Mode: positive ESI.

Spectrum(title="F1", precursorMz=279.1588, chargeState="1+", mz=np.array([57.070, 149.023, 150.027, 167.034]), y=np.array([24, 100, 11, 2]), label=["C4H9+", "C8H5O3+", "", ""])
-> Tentatively Dibutyl phthalate, CCCCOC(=O)c1ccccc1C(=O)OCCCC or a related isomer (C16H22O4, [M+H]+). Class: Benzene and substituted derivatives. tR 5.4 min.
Candidates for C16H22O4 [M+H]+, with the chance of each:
  Dibutyl phthalate, CCCCOC(=O)c1ccccc1C(=O)OCCCC, p=55%
  Diisobutyl phthalate, CC(C)COC(=O)c1ccccc1C(=O)OCC(C)C, p=11%
  other, p=34%

Spectrum(title="F2", precursorMz=295.1900, chargeState="1+", mz=np.array([57.070, 83.086, 85.028, 101.023, 175.112, 193.123, 221.117, 232.932, 250.942, 295.191]), y=np.array([31, 19, 86, 42, 26, 28, 100, 38, 22, 25]), label=["C4H9+", "C6H11+", "C4H5O2+", "C4H5O3+", "C12H15O+", "C12H17O2+", "C13H17O3+", "", "", "precursor"])
-> C17H27O4+; most likely C17H26O4 as [M+H]+. No structure assigned. tR 4.9 min.

Spectrum(title="F3", precursorMz=296.2932, chargeState="1+", mz=np.array([57.071, 69.070, 71.086, 81.071, 83.086, 97.101, 254.284, 279.236, 283.034, 296.295]), y=np.array([36, 44, 31, 25, 53, 49, 38, 24, 25, 100]), label=["C4H9+", "C5H9+", "C5H11+", "C6H9+", "C6H11+", "C7H13+", "C17H36N+", "", "", "precursor"])
-> C19H38NO+; most likely C19H37NO as [M+H]+. No structure assigned. tR 5.1 min.

Spectrum(title="F4", precursorMz=616.4626, chargeState="1+", mz=np.array([57.034, 59.050, 60.053, 115.076, 117.091, 175.136, 233.177, 447.356]), y=np.array([8, 100, 2, 2, 39, 13, 2, 4]), label=["C3H5O+", "C3H7O+", "", "", "C6H13O2+", "", "", ""])
-> [M+NH4]+ of C30H62O11, probably PPG (10), CC(O)COC(C)COC(C)COC(C)COC(C)COC(C)COC(C)COC(C)COC(C)COC(C)CO. Class: Organooxygen compounds. tR 4.5 min.
Candidates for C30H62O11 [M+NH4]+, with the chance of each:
  PPG (10), CC(O)COC(C)COC(C)COC(C)COC(C)COC(C)COC(C)COC(C)COC(C)COC(C)CO, p=81%
  CC(O)COC(C)COC(C)COC(C)COC(C)COCC(C)OCC(C)OCC(C)OCC(C)OCC(C)O, p=6%
  other, p=13%

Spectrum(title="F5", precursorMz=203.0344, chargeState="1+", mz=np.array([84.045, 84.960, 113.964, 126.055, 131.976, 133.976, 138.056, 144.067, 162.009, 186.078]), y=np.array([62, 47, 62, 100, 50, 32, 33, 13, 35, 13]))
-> Probably not a sample metabolite as such: calcium adduct ion, CaC6H10N3ONa+. tR 4.6 min.

Spectrum(title="F6", precursorMz=291.2520, chargeState="1+", mz=np.array([57.070, 71.086, 83.086, 85.101, 89.060, 90.064, 121.030, 133.088, 151.097, 219.177]), y=np.array([48, 58, 8, 53, 100, 4, 5, 14, 38, 12]), label=["C4H9+", "C5H11+", "C6H11+", "C6H13+", "", "", "", "", "C6H15O4+", ""])
-> [M+H]+ of C16H34O4; probably 2-[2-(2-decoxyethoxy)ethoxy]ethanol, CCCCCCCCCCOCCOCCOCCO or a near isomer. Class: Organooxygen compounds. tR 5.2 min.
Candidates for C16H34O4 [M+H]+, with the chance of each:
  2-[2-(2-decoxyethoxy)ethoxy]ethanol, CCCCCCCCCCOCCOCCOCCO, p=72%
  other, p=28%

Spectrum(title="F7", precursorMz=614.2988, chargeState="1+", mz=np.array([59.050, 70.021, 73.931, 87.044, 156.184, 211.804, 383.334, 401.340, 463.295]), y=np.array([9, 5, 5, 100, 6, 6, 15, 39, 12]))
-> Fragments with one fitting formula: 87.044 C4H7O2+, 59.050 C3H7O+. Tentative formulas, best first: C30H48NO10S+ (74% of fragment height). tR 5.2 min.

Spectrum(title="F8", precursorMz=219.1958, chargeState="1+", mz=np.array([55.055, 57.070, 89.060, 90.977, 97.883, 101.097, 110.075, 172.954, 203.145]), y=np.array([28, 77, 100, 68, 8, 44, 8, 16, 18]), label=["C4H7+", "C4H9+", "", "", "", "C6H13O+", "", "", ""])
-> [M+H]+ of C12H26O3; best candidate, uncertain: 1-[2-(2-butoxyethoxy)ethoxy]butane, CCCCOCCOCCOCCCC. Class: Organooxygen compounds. tR 5.0 min.
Candidates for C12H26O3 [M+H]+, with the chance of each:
  1-[2-(2-butoxyethoxy)ethoxy]butane, CCCCOCCOCCOCCCC, p=68%
  other, p=32%

Spectrum(title="F9", precursorMz=247.1662, chargeState="1+", mz=np.array([124.087, 125.084, 125.092]), y=np.array([100, 2, 10]), label=["C6H10N3+", "", ""])
-> Tentative composition C12H19N6+. This scan alone may not settle the call. tR 4.9 min.

Spectrum(title="F10", precursorMz=468.3513, chargeState="1+", mz=np.array([57.070, 71.086, 73.029, 83.086, 85.101, 89.060, 133.086, 177.114, 283.177, 423.338]), y=np.array([44, 64, 81, 12, 59, 100, 64, 31, 14, 8]), label=["C4H9+", "C5H11+", "C3H5O2+", "C6H11+", "C6H13+", "C4H9O2+", "C6H13O3+", "", "C12H27O7+", ""])
-> Tentative composition C23H50NO8+. tR 5.4 min.

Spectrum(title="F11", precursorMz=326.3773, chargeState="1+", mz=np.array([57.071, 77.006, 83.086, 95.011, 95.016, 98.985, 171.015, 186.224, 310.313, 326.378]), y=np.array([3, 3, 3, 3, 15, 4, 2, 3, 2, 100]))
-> Tentative composition C22H48N+. This scan alone may not settle the call. tR 5.4 min.

Spectrum(title="F12", precursorMz=790.5910, chargeState="1+", mz=np.array([57.034, 59.050, 60.053, 99.081, 115.076, 117.091, 175.133, 233.177, 447.352]), y=np.array([9, 100, 4, 3, 5, 42, 12, 3, 3]), label=["C3H5O+", "C3H7O+", "", "", "C6H11O2+", "C6H13O2+", "C9H19O3+", "", ""])
-> [M+NH4]+ of C39H80O14, probably CC(O)COC(C)COC(C)COC(C)COC(C)COC(C)COC(C)COC(C)COC(C)COC(C)COC(C)COC(C)COC(C)CO. Class: Organooxygen compounds. tR 5.2 min.
Candidates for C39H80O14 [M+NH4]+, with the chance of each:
  CC(O)COC(C)COC(C)COC(C)COC(C)COC(C)COC(C)COC(C)COC(C)COC(C)COC(C)COC(C)COC(C)CO, p=77%
  other, p=23%

Spectrum(title="F13", precursorMz=235.1690, chargeState="1+", mz=np.array([57.070, 88.022, 123.045, 138.056, 172.979, 177.057, 179.107, 180.110, 213.014, 235.169]), y=np.array([19, 1, 2, 1, 1, 1, 25, 4, 1, 100]), label=["C4H9+ from *C(C)(C)C", "", "C7H7O2+", "", "", "", "C11H15O2+ from *c1cc(C=O)cc(C(C)(C)C)c1O", "", "", "precursor"])
-> [M+H]+ of C15H22O2, probably 3,5-Ditert-butyl-4-hydroxybenzaldehyde, CC(C)(C)c1cc(C=O)cc(C(C)(C)C)c1O. tR 5.3 min.
Candidates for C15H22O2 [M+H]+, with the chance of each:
  3,5-Ditert-butyl-4-hydroxybenzaldehyde, CC(C)(C)c1cc(C=O)cc(C(C)(C)C)c1O, p=87%
  3,5-Di-tert-butylsalicylaldehyde, CC(C)(C)c1cc(C=O)c(O)c(C(C)(C)C)c1, p=6%
  other, p=7%

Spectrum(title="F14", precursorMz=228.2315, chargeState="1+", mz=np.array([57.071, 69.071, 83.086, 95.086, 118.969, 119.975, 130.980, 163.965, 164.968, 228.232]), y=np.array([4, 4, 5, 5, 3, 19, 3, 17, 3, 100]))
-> Tentative composition C14H30NO+. This scan alone may not settle the call. tR 5.3 min.

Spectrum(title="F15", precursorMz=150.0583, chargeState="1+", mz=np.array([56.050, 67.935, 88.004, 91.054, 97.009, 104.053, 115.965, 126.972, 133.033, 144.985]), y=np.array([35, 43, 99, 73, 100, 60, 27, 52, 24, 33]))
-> C5H12NO2S+; most likely C5H11NO2S as [M+H]+. No structure assigned. Some main peaks are unassigned, so the spectrum may be mixed. tR 5.3 min.

Spectrum(title="F16", precursorMz=396.3340, chargeState="1+", mz=np.array([57.070, 59.050, 71.086, 85.101, 89.060, 133.086, 177.115, 239.148, 379.306, 380.316]), y=np.array([33, 32, 42, 41, 100, 70, 13, 35, 52, 14]), label=["C4H9+", "C3H7O+", "C5H11+", "C6H13+", "C4H9O2+", "C6H13O3+", "", "C10H23O6+", "C20H43O6+", ""])
-> Tentatively 2-[2-[2-[2-(2-decoxyethoxy)ethoxy]ethoxy]ethoxy]ethanol, CCCCCCCCCCOCCOCCOCCOCCOCCO or a related isomer (C20H42O6, [M+NH4]+). Class: Organooxygen compounds. tR 5.1 min.
Candidates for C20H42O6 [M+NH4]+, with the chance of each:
  2-[2-[2-[2-(2-decoxyethoxy)ethoxy]ethoxy]ethoxy]ethanol, CCCCCCCCCCOCCOCCOCCOCCOCCO, p=52%
  CCCCC(C)CCCCOCCOCCOCCOCCOCCO, p=6%
  CCCCCCC(C)CCOCCOCCOCCOCCOCCO, p=5%
  CC(C)CCCCCCCOCCOCCOCCOCCOCCO, p=4%
  CCCCCC(C)CCCOCCOCCOCCOCCOCCO, p=4%
  other, p=29%

Spectrum(title="F17", precursorMz=212.2010, chargeState="1+", mz=np.array([55.055, 57.071, 83.086, 88.076, 95.086, 97.102, 131.930, 149.940, 170.192, 212.201]), y=np.array([21, 10, 39, 56, 16, 28, 38, 100, 26, 49]), label=["C4H7+", "C4H9+", "C6H11+", "C4H10NO+", "C7H11+", "C7H13+", "", "", "C11H24N+", "precursor"])
-> Tentative composition C13H26NO+. tR 5.3 min.
Candidates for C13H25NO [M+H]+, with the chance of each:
  N-undec-10-enylacetamide, C=CCCCCCCCCCNC(C)=O, p=21%
  other, p=79%

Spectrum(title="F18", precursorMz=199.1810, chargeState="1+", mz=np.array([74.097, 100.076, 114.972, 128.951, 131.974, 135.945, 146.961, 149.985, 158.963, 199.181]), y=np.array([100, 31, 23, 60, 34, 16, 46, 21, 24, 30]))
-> C11H23N2O+; most likely C11H22N2O as [M+H]+. No structure assigned. Some main peaks are unassigned, so the spectrum may be mixed. tR 4.7 min.

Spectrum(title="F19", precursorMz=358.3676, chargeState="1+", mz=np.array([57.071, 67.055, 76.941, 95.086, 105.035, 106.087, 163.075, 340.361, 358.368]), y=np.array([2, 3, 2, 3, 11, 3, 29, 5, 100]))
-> Composition C22H48NO2+; not identified further. tR 5.4 min.

Spectrum(title="F20", precursorMz=424.3275, chargeState="1+", mz=np.array([57.034, 59.050, 81.070, 89.061, 99.081, 115.076, 157.122, 169.028, 369.047, 407.303]), y=np.array([100, 32, 5, 5, 12, 15, 42, 6, 5, 6]), label=["C3H5O+", "C3H7O+", "C6H9+", "C4H9O2+", "C6H11O+", "C6H11O2+", "C9H17O2+", "", "", "C21H43O7+"])
-> [M+NH4]+ of C21H42O7; best candidate, uncertain: C=CCOCC(C)OCC(C)OCC(C)OCC(C)OCC(C)OCC(C)O. Class: Organooxygen compounds. tR 4.6 min.
Candidates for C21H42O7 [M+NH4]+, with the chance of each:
  C=CCOCC(C)OCC(C)OCC(C)OCC(C)OCC(C)OCC(C)O, p=59%
  C=CCOC(C)COC(C)COC(C)COC(C)COC(C)COC(C)CO (in silico), p=3%
  other, p=38%

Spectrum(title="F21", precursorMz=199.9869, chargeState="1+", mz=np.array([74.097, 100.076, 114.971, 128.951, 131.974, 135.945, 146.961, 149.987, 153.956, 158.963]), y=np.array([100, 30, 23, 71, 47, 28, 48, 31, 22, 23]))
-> Likely inorganic or metal-containing ion. tR 4.6 min.

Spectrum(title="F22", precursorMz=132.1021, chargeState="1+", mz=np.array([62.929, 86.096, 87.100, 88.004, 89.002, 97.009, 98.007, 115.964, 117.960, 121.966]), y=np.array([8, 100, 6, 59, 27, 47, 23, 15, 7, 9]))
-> C6H14NO2+; most likely C6H13NO2 as [M+H]+. No structure assigned. Some main peaks are unassigned, so the spectrum may be mixed. tR 5.3 min.

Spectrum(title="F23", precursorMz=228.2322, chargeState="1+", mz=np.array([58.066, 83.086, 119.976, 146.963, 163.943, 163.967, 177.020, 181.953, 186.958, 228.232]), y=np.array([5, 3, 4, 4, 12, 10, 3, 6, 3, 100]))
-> Tentative composition C14H30NO+. This scan alone may not settle the call. tR 4.7 min.

Spectrum(title="F24", precursorMz=409.2707, chargeState="1+", mz=np.array([57.071, 71.086, 85.102, 89.060, 95.086, 97.102, 113.000, 133.088, 155.012, 169.026]), y=np.array([21, 21, 18, 26, 14, 10, 70, 18, 18, 100]), label=["C4H9+", "C5H11+", "C6H13+", "C4H9O2+", "C7H11+", "C7H13+", "CH6O4P+", "C6H13O3+", "", "C4H10O5P+"])
-> C20H42O6P+; most likely C20H41O6P as [M+H]+. No structure assigned. tR 5.3 min.
Candidates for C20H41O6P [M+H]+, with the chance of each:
  CCCCCCCCCCCCCCCC1OCC(COP(=O)(O)OC)O1 (in silico), p=19%
  other, p=81%

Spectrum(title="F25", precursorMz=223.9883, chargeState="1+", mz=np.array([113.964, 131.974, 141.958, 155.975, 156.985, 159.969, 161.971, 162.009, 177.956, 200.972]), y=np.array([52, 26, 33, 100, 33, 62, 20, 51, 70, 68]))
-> Likely inorganic or metal-containing ion. tR 4.7 min.

Spectrum(title="F26", precursorMz=269.2081, chargeState="1+", mz=np.array([56.045, 57.071, 69.071, 71.086, 81.071, 83.086, 92.039, 107.087, 226.256, 269.208]), y=np.array([3, 5, 3, 4, 6, 8, 3, 3, 5, 100]), label=["", "C4H9+", "C5H9+", "C5H11+", "C6H9+", "C6H11+", "", "C8H11+", "", "precursor"])
-> Tentative composition C16H29O3+. This scan alone may not settle the call. tR 5.2 min.

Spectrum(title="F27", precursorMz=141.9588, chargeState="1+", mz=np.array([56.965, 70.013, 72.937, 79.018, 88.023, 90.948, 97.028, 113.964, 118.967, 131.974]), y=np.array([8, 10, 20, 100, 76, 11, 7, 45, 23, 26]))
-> Likely inorganic or metal-containing ion. tR 5.1 min.

Spectrum(title="F28", precursorMz=367.3317, chargeState="1+", mz=np.array([59.050, 90.977, 97.936, 166.160, 168.204, 183.186, 184.173, 349.321, 350.326, 367.332]), y=np.array([5, 11, 3, 3, 3, 55, 4, 37, 10, 100]), label=["C3H7O+", "", "", "C11H20N+", "", "C11H23N2+", "", "C22H41N2O+", "", "precursor"])
-> [M+H]+ of C22H42N2O2; best candidate, uncertain: 1,13-diazacyclotetracosane-2,14-dione, O=C1CCCCCCCCCCNC(=O)CCCCCCCCCCN1. tR 4.8 min.
Candidates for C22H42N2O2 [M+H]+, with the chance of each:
  1,13-diazacyclotetracosane-2,14-dione, O=C1CCCCCCCCCCNC(=O)CCCCCCCCCCN1, p=55%
  other, p=45%

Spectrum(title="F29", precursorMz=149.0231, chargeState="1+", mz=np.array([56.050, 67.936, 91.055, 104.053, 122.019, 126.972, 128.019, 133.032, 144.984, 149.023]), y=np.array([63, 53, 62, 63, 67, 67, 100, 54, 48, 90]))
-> Tentative composition C8H5O3+. This scan alone may not settle the call. Some main peaks are unassigned, so the spectrum may be mixed. tR 4.6 min.

Spectrum(title="F30", precursorMz=352.3047, chargeState="1+", mz=np.array([57.070, 71.086, 85.101, 89.060, 133.086, 177.115, 195.123, 230.143, 335.279, 336.282]), y=np.array([45, 52, 58, 100, 43, 13, 68, 10, 57, 17]), label=["C4H9+", "C5H11+", "C6H13+", "", "", "", "C8H19O5+", "", "C18H39O5+", ""])
-> Tentatively 2-[2-[2-(2-decoxyethoxy)ethoxy]ethoxy]ethanol, CCCCCCCCCCOCCOCCOCCOCCO or a related isomer (C18H38O5, [M+NH4]+). Class: Organooxygen compounds. tR 5.1 min.
Candidates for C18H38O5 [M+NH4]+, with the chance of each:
  2-[2-[2-(2-decoxyethoxy)ethoxy]ethoxy]ethanol, CCCCCCCCCCOCCOCCOCCOCCO, p=57%
  2-[2-[2-[2-(8-methylnonoxy)ethoxy]ethoxy]ethoxy]ethanol, CC(C)CCCCCCCOCCOCCOCCOCCO, p=8%
  other, p=35%

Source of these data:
Acquired on: Q-Exactive
Run type: blank
Title: Mouse Fecal Metabolites
